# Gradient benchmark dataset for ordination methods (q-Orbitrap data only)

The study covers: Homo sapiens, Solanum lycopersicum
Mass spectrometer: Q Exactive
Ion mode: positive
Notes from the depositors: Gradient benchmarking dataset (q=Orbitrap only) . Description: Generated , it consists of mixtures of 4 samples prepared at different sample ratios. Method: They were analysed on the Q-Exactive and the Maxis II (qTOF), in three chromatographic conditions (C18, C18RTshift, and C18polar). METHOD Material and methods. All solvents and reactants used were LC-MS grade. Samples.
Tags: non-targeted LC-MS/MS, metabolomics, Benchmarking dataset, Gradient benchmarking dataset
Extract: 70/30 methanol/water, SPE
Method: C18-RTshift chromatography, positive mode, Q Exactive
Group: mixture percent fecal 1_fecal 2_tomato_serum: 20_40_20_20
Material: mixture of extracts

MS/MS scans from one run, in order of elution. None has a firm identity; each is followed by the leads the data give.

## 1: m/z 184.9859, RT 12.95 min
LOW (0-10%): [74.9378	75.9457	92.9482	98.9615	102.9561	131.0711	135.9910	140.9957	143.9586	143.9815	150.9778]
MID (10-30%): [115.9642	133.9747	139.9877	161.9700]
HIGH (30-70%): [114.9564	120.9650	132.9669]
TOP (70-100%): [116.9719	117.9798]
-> Reads as inorganic or metal-containing ion. (p = 0.80)

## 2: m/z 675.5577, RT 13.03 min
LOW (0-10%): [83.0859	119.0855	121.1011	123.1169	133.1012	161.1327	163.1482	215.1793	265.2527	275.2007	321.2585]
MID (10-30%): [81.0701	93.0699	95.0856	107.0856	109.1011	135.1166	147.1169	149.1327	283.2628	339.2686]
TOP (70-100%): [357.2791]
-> Ion formula probably C42H75O6+. (p = 0.57).
Assigned peaks: 357.2791: C24H37O2+ | 339.2686: C24H35O+ | 321.2585: C24H33+ | 283.2628: C18H35O2+ | 275.2007: C18H27O2+ | 265.2527: C18H33O+ | 215.1793: C16H23+ | 163.1482: C12H19+ | 161.1327: C12H17+ | 149.1327: C11H17+ | 147.1169: C11H15+ | 123.1169: C9H15+ | 119.0855: C9H11+ | 109.1011: C8H13+ | 107.0856: C8H11+ | 95.0856: C7H11+ | 93.0699: C7H9+ | 83.0859: C6H11+ | 81.0701: C6H9+

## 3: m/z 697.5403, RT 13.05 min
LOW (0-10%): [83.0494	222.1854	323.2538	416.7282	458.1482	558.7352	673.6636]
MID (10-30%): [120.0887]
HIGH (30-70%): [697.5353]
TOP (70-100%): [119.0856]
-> Ion C42H74NaO6+, likely [M+Na]+ of C42H74O6; structure open. This ion alone may not settle the call. (p = 0.77).
Assigned peaks: 697.5353: precursor | 119.0856: C9H11+
